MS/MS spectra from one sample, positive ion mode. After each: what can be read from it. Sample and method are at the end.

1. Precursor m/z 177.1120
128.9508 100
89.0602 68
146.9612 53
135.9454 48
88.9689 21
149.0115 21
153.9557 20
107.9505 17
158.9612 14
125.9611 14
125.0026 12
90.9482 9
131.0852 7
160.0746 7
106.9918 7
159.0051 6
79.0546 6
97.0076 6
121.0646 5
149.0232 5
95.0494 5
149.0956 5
Composition C8H17O4+; not identified further. Much of the strong signal is not assigned to this ion. RT = 1.6 min

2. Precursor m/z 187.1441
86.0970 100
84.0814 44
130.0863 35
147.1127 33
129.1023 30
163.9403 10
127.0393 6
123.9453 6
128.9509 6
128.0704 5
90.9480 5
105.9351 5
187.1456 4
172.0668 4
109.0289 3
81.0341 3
Ion C9H19N2O2+, likely [M+H]+ of C9H18N2O2; structure open. RT = 1.2 min.
Annotated peaks: 84.0814: C5H10N+; 86.0970: C5H12N+; 128.0704: C6H10NO2+; 129.1023: C6H13N2O+; 130.0863: C6H12NO2+; 147.1127: C6H15N2O2+; 187.1456: C9H19N2O2+ (precursor)

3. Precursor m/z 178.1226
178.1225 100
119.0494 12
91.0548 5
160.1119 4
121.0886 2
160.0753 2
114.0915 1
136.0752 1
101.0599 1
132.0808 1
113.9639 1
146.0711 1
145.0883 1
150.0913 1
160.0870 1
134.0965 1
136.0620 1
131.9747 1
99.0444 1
Ion C11H16NO+, likely [M+H]+ of C11H15NO; structure open. A better scan would help confirm this. RT = 1.1 min.
Annotated peaks: 91.0548: C7H7+; 114.0915: C6H12NO+; 119.0494: C8H7O+; 121.0886: C8H11N+•; 132.0808: C9H10N+; 134.0965: C9H12N+; 136.0752: C8H10NO+; 150.0913: C9H12NO+; 160.1119: C11H14N+; 178.1225: C11H16NO+ (precursor)

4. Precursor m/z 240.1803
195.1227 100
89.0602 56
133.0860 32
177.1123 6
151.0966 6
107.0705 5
Likely 3,6,9,12-Tetraoxatetradecan-1-ol, CCOCCOCCOCCOCCO (C10H22O5, [M+NH4]+). Class: Organooxygen compounds. RT = 1.8 min.
Annotated peaks: 89.0602: C4H9O2+; 107.0705: C4H11O3+; 151.0966: C6H15O4+; 177.1123: C8H17O4+; 195.1227: C8H19O5+
Structure candidates for C10H22O5 [M+NH4]+, most likely first: 0.73 3,6,9,12-Tetraoxatetradecan-1-ol, CCOCCOCCOCCOCCO; 0.27 something else

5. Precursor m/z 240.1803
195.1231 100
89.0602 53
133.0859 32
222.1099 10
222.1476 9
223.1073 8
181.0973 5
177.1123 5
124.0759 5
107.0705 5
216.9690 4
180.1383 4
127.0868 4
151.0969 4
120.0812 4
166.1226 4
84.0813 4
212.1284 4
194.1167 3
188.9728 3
Tentatively 3,6,9,12-Tetraoxatetradecan-1-ol, CCOCCOCCOCCOCCO (C10H22O5, [M+NH4]+). Class: Organooxygen compounds. RT = 1.2 min.
Annotated peaks: 89.0602: C4H9O2+; 107.0705: C4H11O3+; 177.1123: C8H17O4+; 195.1231: C8H19O5+
Structure candidates for C10H22O5 [M+NH4]+, most likely first: 0.69 3,6,9,12-Tetraoxatetradecan-1-ol, CCOCCOCCOCCOCCO; 0.31 something else

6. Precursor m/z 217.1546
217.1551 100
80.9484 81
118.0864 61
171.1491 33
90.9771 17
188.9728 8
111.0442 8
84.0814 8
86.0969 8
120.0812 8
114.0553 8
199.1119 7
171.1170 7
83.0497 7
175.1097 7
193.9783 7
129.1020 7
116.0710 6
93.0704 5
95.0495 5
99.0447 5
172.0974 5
Ion C10H21N2O3+, likely [M+H]+ of C10H20N2O3; structure open. RT = 1.2 min

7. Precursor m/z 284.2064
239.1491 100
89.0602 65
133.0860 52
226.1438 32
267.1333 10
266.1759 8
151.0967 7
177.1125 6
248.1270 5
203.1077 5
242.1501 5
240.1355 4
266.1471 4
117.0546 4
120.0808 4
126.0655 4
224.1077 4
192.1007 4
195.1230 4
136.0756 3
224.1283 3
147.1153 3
Ion C12H30NO6+, likely [M+NH4]+ of C12H26O6; structure open. Class: Organooxygen compounds. RT = 1.8 min.
Annotated peaks: 89.0602: C4H9O2+; 133.0860: C6H13O3+; 151.0967: C6H15O4+; 239.1491: C10H23O6+
Structure candidates for C12H26O6 [M+NH4]+, most likely first: 0.41 3,6,9,12,15-Pentaoxaheptadecan-1-ol, CCOCCOCCOCCOCCOCCO; 0.59 something else

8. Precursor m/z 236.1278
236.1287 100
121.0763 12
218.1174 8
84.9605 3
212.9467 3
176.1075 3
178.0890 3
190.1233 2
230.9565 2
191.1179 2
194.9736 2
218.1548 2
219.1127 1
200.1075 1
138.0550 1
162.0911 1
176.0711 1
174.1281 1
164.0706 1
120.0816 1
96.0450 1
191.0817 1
Composition C13H18NO3+; not identified further. RT = 1.6 min

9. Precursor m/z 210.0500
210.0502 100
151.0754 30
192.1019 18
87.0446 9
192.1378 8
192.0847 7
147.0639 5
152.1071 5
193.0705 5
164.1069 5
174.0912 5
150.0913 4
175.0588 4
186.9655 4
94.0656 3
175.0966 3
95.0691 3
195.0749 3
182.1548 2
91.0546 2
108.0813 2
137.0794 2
Small ions: 87.0446 C4H7O2+. No formula scored well. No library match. RT = 1.4 min

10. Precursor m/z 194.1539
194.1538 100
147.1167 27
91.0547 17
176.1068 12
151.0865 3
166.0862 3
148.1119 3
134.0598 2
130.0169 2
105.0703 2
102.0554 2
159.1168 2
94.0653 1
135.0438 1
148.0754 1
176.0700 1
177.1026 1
Ion C12H20NO+, likely [M+H]+ of C12H19NO; structure open. RT = 1.9 min.
Annotated peaks: 91.0547: C7H7+; 94.0653: C6H8N+; 105.0703: C8H9+; 147.1167: C11H15+; 148.1119: C10H14N+; 159.1168: C12H15+; 194.1538: C12H20NO+ (precursor)

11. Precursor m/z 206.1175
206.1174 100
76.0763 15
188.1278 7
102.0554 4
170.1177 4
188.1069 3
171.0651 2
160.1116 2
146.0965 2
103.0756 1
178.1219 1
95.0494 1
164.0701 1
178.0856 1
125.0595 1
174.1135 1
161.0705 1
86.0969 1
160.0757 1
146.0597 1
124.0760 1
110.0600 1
Best ion formula, uncertain: C12H16NO2+. RT = 1.4 min.
Annotated peaks: 76.0763: C3H10NO+; 86.0969: C5H12N+; 95.0494: C6H7O+; 102.0554: C4H8NO2+; 103.0756: C5H11O2+; 110.0600: C6H8NO+; 124.0760: C7H10NO+; 125.0595: C7H9O2+; 146.0597: C9H8NO+; 146.0965: C10H12N+; 160.0757: C10H10NO+; 160.1116: C11H14N+; 164.0701: C9H10NO2+; 188.1069: C12H14NO+; 206.1174: C12H16NO2+ (precursor)

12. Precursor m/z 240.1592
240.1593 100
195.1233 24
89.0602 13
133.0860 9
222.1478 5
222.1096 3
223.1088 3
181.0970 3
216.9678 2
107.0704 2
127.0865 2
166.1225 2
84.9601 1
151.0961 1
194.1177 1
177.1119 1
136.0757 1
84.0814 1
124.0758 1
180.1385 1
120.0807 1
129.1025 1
Best ion formula, uncertain: C13H22NO3+. A better scan would help confirm this. RT = 1.2 min

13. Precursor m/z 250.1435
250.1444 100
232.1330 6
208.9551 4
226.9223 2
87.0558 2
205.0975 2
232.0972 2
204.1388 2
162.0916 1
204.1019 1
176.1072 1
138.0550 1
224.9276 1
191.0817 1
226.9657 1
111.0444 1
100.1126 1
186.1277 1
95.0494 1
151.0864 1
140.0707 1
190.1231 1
Best ion formula, uncertain: C14H20NO3+. RT = 1.2 min.
Annotated peaks: 95.0494: C6H7O+; 100.1126: C6H14N+; 111.0444: C6H7O2+; 138.0550: C7H8NO2+; 140.0707: C7H10NO2+; 162.0916: C10H12NO+; 176.1072: C11H14NO+; 186.1277: C13H16N+; 190.1231: C12H16NO+; 204.1019: C12H14NO2+; 204.1388: C13H18NO+; 232.1330: C14H18NO2+; 250.1444: C14H20NO3+ (precursor)

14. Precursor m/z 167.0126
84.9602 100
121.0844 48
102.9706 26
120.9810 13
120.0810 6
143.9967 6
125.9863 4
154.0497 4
Reads as inorganic or metal-containing ion. A better scan would help confirm this. RT = 1.6 min

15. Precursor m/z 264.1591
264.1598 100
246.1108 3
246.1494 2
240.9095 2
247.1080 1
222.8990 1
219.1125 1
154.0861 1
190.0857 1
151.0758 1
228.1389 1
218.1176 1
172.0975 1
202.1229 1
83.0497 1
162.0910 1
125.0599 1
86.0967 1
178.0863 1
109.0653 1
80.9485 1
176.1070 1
Composition C15H22NO3+; not identified further. RT = 1.5 min.
Annotated peaks: 83.0497: C5H7O+; 86.0967: C5H12N+; 109.0653: C7H9O+; 125.0599: C7H9O2+; 151.0758: C9H11O2+; 154.0861: C8H12NO2+; 162.0910: C10H12NO+; 172.0975: C8H14NO3+; 176.1070: C11H14NO+; 178.0863: C10H12NO2+; 190.0857: C11H12NO2+; 202.1229: C13H16NO+; 218.1176: C13H16NO2+; 228.1389: C15H18NO+; 246.1494: C15H20NO2+; 264.1598: C15H22NO3+ (precursor)

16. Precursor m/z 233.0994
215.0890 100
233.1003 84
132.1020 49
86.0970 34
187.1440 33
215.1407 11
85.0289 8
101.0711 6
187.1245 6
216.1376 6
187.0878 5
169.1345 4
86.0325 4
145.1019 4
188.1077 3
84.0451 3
Precursor loses H2O to 215.0890. Small ions: 101.0711 C4H9N2O+. No formula scored well. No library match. RT = 1.9 min

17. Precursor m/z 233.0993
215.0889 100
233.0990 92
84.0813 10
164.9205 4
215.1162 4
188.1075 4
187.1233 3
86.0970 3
Precursor loses H2O to 215.0889. Formula candidates: C14H17OS+, score 0.85. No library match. RT = 1.2 min

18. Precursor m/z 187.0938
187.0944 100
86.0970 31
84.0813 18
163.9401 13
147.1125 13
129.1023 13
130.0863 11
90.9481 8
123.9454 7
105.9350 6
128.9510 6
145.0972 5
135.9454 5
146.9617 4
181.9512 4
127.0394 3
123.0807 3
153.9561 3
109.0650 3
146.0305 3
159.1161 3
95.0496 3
Small ions: 145.0972 C6H13N2O2+, 130.0863 C6H12NO2+, 129.1023 C6H13N2O+, 127.0394 C6H7O3+. No formula scored well. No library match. RT = 1.6 min

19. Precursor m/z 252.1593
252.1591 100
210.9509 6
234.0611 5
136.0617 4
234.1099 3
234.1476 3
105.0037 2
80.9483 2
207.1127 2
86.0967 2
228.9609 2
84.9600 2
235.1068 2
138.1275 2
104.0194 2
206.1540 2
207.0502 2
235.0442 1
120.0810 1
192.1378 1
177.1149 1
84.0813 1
Best ion formula, uncertain: C14H22NO3+. A better scan would help confirm this. RT = 1.4 min

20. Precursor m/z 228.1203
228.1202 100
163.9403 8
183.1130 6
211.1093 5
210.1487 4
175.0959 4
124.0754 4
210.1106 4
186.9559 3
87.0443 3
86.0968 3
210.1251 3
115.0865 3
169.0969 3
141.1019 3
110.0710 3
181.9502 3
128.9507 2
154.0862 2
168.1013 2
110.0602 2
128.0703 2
Composition C9H19NNaO4+; not identified further. Another ion of the same compound would help confirm this. RT = 2.0 min

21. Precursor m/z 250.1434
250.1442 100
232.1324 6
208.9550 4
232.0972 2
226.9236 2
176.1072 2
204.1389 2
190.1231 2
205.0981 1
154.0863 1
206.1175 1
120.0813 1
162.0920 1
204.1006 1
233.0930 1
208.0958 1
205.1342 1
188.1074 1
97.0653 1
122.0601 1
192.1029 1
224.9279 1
Composition C14H20NO3+; not identified further. RT = 1.8 min

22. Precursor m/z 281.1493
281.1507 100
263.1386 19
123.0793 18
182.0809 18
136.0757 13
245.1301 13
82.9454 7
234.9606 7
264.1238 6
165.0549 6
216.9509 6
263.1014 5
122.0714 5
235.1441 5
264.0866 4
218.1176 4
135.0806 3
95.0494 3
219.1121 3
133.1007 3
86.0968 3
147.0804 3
Ion C14H21N2O4+, likely [M+H]+ of C14H20N2O4; structure open. RT = 1.8 min.
Annotated peaks: 86.0968: C5H12N+; 95.0494: C6H7O+; 133.1007: C10H13+; 135.0806: C9H11O+; 136.0757: C8H10NO+; 147.0804: C10H11O+; 165.0549: C9H9O3+; 182.0809: C9H12NO3+; 218.1176: C13H16NO2+; 235.1441: C13H19N2O2+; 264.1238: C14H18NO4+; 281.1507: C14H21N2O4+ (precursor)
Structure candidates for C14H20N2O4 [M+H]+, most likely first: 0.15 2-(5-aminopentanoylamino)-3-(4-hydroxyphenyl)propanoic acid, NCCCCC(=O)NC(Cc1ccc(O)cc1)C(=O)O; 0.09 CC(C)(CN)C(=O)NC(Cc1ccc(O)cc1)C(=O)O; 0.05 CCCC(N)C(=O)NC(Cc1ccc(O)cc1)C(=O)O; 0.04 2-(3-aminopentanoylamino)-3-(4-hydroxyphenyl)propanoic acid, CCC(N)CC(=O)NC(Cc1ccc(O)cc1)C(=O)O; 0.04 Val-Tyr, CC(C)C(N)C(=O)NC(Cc1ccc(O)cc1)C(=O)O; 0.63 something else

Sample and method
Source given for the study: environmental samples
MS platform: Q Exactive
Preparation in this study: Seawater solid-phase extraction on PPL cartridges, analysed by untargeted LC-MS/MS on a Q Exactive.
Material: coastal sea water DOM
Extract: PPL solid-phase extraction
Project: Coastla Survey from Algoa Bay South Africa
